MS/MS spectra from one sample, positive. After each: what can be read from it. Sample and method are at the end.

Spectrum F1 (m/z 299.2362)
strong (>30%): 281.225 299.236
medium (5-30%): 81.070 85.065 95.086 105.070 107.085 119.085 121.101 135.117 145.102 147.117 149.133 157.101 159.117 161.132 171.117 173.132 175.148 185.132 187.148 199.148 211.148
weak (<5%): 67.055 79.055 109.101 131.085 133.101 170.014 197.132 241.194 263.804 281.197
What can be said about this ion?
The ion is C21H31O+. Confidence 1.00. It comes off at 4.9 min.
Fragment ions: 299.236 = precursor; 241.194 = C18H25+ loss of C3H6O; 211.148 = C16H19+ loss of C5H12O; 199.148 = C15H19+; 197.132 = C15H17+; 187.148 = C14H19+; 185.132 = C14H17+; 175.148 = C13H19+; 173.132 = C13H17+; 171.117 = C13H15+; 161.132 = C12H17+; 159.117 = C12H15+; 157.101 = C12H13+; 149.133 = C11H17+; 147.117 = C11H15+; 145.102 = C11H13+; 135.117 = C10H15+; 133.101 = C10H13+; 131.085 = C10H11+; 121.101 = C9H13+; 119.085 = C9H11+; 109.101 = C8H13+; 107.085 = C8H11+; 105.070 = C8H9+; 95.086 = C7H11+; 85.065 = C5H9O+; 81.070 = C6H9+; 79.055 = C6H7+; 67.055 = C5H7+
Possible structures for C21H32O2 [M+H-H2O]+ (probability): 5beta-pregnan-3,20-dione, CC(=O)C1CCC2C3CCC4CC(=O)CCC4(C)C3CCC12C 0.29; C=C1CCC2C3CCC4CC(C)(O)CCC4(C=O)C3CCC12C 0.04; other 0.67

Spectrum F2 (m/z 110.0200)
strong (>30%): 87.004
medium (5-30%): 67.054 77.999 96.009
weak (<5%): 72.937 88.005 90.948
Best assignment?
Reads as magnesium adduct ion (MgC2H4N3O+). A better scan would help confirm this. Confidence 0.90. It comes off at 5.0 min.

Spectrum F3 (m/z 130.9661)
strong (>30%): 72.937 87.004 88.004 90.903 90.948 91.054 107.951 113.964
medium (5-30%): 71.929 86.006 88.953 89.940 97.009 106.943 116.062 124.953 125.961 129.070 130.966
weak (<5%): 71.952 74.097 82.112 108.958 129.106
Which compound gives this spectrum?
Likely inorganic or metal-containing ion. Confidence 0.80. It comes off at 5.1 min.

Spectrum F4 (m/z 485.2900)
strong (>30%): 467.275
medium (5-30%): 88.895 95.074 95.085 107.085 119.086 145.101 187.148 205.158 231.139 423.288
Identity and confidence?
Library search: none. Formula: undetermined. Small ions: 145.101 C11H13+, 119.086 C9H11+, 107.085 C8H11+, 95.085 C7H11+. It comes off at 5.1 min.

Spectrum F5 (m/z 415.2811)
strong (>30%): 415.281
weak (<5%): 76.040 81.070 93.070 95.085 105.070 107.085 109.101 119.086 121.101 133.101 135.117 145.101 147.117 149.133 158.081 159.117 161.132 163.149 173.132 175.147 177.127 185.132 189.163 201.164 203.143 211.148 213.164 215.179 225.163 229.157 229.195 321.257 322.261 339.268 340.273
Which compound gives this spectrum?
Tentative composition C24H40NaO4+. Confidence 0.81. It comes off at 5.1 min.
Fragment ions: 415.281 = precursor; 339.268 = C24H35O+ loss of H5NaO3; 321.257 = C24H33+ loss of H7NaO4; 229.195 = C17H25+; 229.157 = C14H22NaO+; 225.163 = C17H21+; 215.179 = C16H23+; 213.164 = C16H21+; 211.148 = C16H19+; 203.143 = C14H19O+; 201.164 = C15H21+; 189.163 = C14H21+; 185.132 = C14H17+; 177.127 = C12H17O+; 175.147 = C13H19+; 173.132 = C13H17+; 163.149 = C12H19+; 161.132 = C12H17+; 159.117 = C12H15+; 149.133 = C11H17+; 147.117 = C11H15+; 145.101 = C11H13+; 135.117 = C10H15+; 133.101 = C10H13+; 121.101 = C9H13+; 119.086 = C9H11+; 109.101 = C8H13+; 107.085 = C8H11+; 105.070 = C8H9+; 95.085 = C7H11+; 93.070 = C7H9+; 81.070 = C6H9+

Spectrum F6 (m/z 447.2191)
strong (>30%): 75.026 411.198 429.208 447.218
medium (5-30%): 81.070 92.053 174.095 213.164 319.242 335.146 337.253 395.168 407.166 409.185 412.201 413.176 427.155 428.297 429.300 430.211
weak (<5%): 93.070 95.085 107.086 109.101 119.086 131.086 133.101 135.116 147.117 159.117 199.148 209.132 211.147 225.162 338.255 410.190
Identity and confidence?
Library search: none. Tentative formulas, best first: C25H35O5S+ (59% of fragment height). Neutral losses: H2O to 429.208, 2 H2O to 411.198. Small ions: 81.070 C6H9+. It comes off at 5.1 min.

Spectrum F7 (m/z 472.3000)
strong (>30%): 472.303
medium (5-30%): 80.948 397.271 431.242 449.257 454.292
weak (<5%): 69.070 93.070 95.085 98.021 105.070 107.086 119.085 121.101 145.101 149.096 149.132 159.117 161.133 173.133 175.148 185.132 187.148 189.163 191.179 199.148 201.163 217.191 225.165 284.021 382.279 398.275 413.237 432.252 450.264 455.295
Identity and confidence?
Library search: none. Formula: undetermined. Small ions: 161.133 C12H17+, 159.117 C12H15+, 149.132 C11H17+, 149.096 C10H13O+, 121.101 C9H13+, 119.085 C9H11+, 107.086 C8H11+, 95.085 C7H11+. It comes off at 5.1 min.

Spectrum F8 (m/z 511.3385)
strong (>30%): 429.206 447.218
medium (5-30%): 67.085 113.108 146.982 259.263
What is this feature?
The ion is C30H48NaO5+. A better scan would help confirm this. It comes off at 5.1 min.

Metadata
Sample origin: Rattus norvegicus
Mass spectrometer: Q Exactive
Preparation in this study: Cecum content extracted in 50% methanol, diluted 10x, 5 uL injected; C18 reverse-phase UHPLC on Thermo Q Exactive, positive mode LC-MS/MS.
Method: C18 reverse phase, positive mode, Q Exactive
Extract: 50% MeOH
Setting: site MI
Material: cecum
Title: CMI - SEED - Cecum Metabolomics
Keywords: rat, cecum, SEED, CMI
Repository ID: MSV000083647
